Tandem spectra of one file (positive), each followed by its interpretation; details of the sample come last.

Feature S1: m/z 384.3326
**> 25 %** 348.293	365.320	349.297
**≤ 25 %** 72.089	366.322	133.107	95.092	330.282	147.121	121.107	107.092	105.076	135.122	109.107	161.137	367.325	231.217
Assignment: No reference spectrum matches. No formula scored well. RT 5.1 min.

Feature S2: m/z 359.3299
**> 25 %** 324.293 [C20H38NO2+ (loss of H2O + NH3)]	341.320 [C20H41N2O2+ (loss of H2O)]
**≤ 25 %** 325.297	72.089	95.092	359.331 [precursor]	342.316	109.108	306.285	147.086	93.077	179.041	181.044	119.091	180.043	133.107	161.099
Assignment: Best ion formula, uncertain: C20H43N2O3+. (p = 0.65). RT 5.2 min.
Candidates for C20H42N2O3 [M+H]+, with the chance of each: NCCCCNC(=O)CCCCCCCCC(O)CCCCCCO (in silico) (7%); NCCCCNC(=O)CCCCCCCC(O)CCCCCCCO (in silico) (6%); something else (87%)

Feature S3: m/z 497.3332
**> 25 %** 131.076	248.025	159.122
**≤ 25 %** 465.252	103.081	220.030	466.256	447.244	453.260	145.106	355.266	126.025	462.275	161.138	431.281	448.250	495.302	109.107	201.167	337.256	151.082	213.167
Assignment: Best ion formula, uncertain: C24H49O10+. This ion alone may not settle the call. Much of the strong signal is not assigned to this ion. RT 5.2 min.

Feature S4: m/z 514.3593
**> 25 %** 447.295 [C23H43O8+ (loss of CH9NO2)]
**≤ 25 %** 131.076	445.281	259.184	370.242 [C16H36NO8+]	465.250
Assignment: Likely formula C24H48O10 ([M+NH4]+, ion C24H52NO10+). A better scan would help confirm this. (p = 0.71). RT 5.2 min.
Candidates for C24H48O10 [M+NH4]+, with the chance of each: CC(O)COC(C)COC(C)COC(C)COC(C)COC(C)COC(C)COC(C)C(=O)O (in silico) (12%); something else (88%)

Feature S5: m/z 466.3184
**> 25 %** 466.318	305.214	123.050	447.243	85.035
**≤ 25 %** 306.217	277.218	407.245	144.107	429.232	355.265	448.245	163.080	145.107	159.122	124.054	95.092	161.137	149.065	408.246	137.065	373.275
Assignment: Composition C26H44NO6+; not identified further. RT 5.2 min.

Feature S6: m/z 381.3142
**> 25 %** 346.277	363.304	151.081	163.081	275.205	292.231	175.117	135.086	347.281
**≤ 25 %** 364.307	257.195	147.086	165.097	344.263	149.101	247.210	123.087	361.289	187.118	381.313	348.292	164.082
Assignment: Best ion formula, uncertain: C22H41N2O3+. A better scan would help confirm this. Much of the strong signal is not assigned to this ion. RT 5.3 min.

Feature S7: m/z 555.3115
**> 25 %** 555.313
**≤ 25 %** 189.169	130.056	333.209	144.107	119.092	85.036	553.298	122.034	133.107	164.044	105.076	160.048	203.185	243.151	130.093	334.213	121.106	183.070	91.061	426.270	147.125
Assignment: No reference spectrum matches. No formula scored well. Neutral losses: C5H7NO3 to 426.270. Fragments with one fitting formula: 147.125 C5H15N4O+. RT 5.3 min.

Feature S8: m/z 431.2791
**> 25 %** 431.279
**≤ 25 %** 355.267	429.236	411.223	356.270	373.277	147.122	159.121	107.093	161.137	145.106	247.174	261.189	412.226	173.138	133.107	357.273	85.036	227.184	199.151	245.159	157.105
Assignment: Composition C24H40NaO5+; not identified further. RT 5.4 min.

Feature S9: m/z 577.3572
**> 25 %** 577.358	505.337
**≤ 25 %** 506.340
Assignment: Likely formula C27H54O11 ([M+Na]+, ion C27H54NaO11+). Class: Organooxygen compounds. This ion alone may not settle the call. (p = 0.85). RT 5.4 min.

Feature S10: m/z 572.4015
**> 25 %** 505.338 [C26H49O9+ (loss of CH9NO2)]	131.076
**≤ 25 %** 103.082
Assignment: Likely formula C27H54O11 ([M+NH4]+, ion C27H58NO11+). Class: Organooxygen compounds. A better scan would help confirm this. (p = 0.90). RT 5.5 min.
Candidates for C27H54O11 [M+NH4]+, with the chance of each: CC(O)COC(C)COC(C)COC(C)COC(C)COC(C)COC(C)COC(C)COC(C)C(=O)O (in silico) (19%); CC(O)COC(C)COC(C)COC(C)C(=O)OC(C)COC(C)COC(C)COC(C)COC(C)CO (6%); CC(O)COC(C)COC(C)COC(C)COC(C)COC(C)COC(C)COC(C)COCCC(=O)O (3%); something else (72%)

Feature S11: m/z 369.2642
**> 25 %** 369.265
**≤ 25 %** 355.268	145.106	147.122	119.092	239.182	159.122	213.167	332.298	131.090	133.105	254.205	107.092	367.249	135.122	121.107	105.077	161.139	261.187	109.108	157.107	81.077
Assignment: Best ion formula, uncertain: C21H37O5+. This ion alone may not settle the call. RT 5.5 min.

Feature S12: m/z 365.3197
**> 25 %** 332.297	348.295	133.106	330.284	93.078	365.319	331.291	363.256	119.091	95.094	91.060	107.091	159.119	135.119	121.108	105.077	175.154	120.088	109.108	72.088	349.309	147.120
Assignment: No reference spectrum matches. No formula scored well. Neutral losses: NH3 to 348.295, H2O + NH3 to 330.284. RT 5.5 min.

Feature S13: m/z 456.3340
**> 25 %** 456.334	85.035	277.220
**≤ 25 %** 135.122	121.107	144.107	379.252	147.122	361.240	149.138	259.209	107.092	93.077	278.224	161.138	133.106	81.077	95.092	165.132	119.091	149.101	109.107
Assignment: Best ion formula, uncertain: C25H46NO6+. RT 5.6 min.

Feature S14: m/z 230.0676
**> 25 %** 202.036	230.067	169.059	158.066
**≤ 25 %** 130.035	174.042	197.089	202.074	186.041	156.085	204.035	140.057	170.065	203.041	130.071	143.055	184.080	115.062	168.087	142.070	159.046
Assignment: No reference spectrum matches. Formula candidates: C9H12NO6+ (46% of fragment height). The first would be C9H11NO6 as [M+H]+. Assuming C9H12NO6+: fragment formulas: 202.074 C8H12NO5+, 202.036 C7H8NO6+, 186.041 C7H8NO5+, 174.042 C6H8NO5+. Neutral losses: CO to 202.074, C2H4 to 202.036. RT 5.6 min.

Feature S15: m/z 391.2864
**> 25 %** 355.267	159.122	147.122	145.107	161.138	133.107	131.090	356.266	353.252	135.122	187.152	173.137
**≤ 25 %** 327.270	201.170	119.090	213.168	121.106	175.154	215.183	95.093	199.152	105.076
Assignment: Composition C24H39O4+; not identified further. A better scan would help confirm this. Much of the strong signal is not assigned to this ion. RT 5.7 min.

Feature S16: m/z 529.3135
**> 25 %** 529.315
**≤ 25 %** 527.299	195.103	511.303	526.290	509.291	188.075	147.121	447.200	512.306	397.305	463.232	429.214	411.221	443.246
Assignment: Best ion formula, uncertain: C29H46NaO7+. A better scan would help confirm this. RT 5.7 min.

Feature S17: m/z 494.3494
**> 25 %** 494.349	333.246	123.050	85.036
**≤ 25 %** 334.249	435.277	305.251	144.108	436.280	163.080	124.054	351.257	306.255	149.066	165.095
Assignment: Best ion formula, uncertain: C28H48NO6+. A better scan would help confirm this. RT 5.7 min.

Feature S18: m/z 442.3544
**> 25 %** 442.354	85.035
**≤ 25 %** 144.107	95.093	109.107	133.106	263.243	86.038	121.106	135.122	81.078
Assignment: Best ion formula, uncertain: C25H48NO5+. RT 5.7 min.

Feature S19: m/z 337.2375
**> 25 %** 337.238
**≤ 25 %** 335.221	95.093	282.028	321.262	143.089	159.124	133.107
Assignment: Best ion formula, uncertain: C20H33O4+. A better scan would help confirm this. RT 5.7 min.

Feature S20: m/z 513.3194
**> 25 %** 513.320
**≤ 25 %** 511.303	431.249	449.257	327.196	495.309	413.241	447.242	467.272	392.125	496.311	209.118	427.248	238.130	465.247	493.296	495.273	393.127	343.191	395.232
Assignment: Best ion formula, uncertain: C29H46NaO6+. A better scan would help confirm this. RT 5.8 min.

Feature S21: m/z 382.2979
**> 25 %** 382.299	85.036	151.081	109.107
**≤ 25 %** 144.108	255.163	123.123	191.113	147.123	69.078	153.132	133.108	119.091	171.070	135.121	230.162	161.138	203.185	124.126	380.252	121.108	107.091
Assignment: Best ion formula, uncertain: C22H40NO4+. A better scan would help confirm this. RT 5.8 min.

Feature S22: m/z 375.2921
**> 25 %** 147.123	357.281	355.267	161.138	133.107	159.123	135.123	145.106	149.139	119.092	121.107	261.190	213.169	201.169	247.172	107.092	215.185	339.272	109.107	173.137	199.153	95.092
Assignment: Composition C24H39O3+; not identified further. Much of the strong signal is not assigned to this ion. RT 5.8 min.

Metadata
Sample origin: Mus musculus
Acquired on: impact
Preparation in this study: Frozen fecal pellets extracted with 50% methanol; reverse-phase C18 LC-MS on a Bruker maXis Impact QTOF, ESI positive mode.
Time: day 7 post-infection
Material: feces
Infection phase: post
Latitude and longitude as deposited: 32.84 N, 117.26 W
Method: LC-MS C18 positive ESI, maXis Impact
Treatment: Trypanosoma cruzi infection (CL+Luc)
Extract: 50% methanol
Health: Chagas disease (infected)
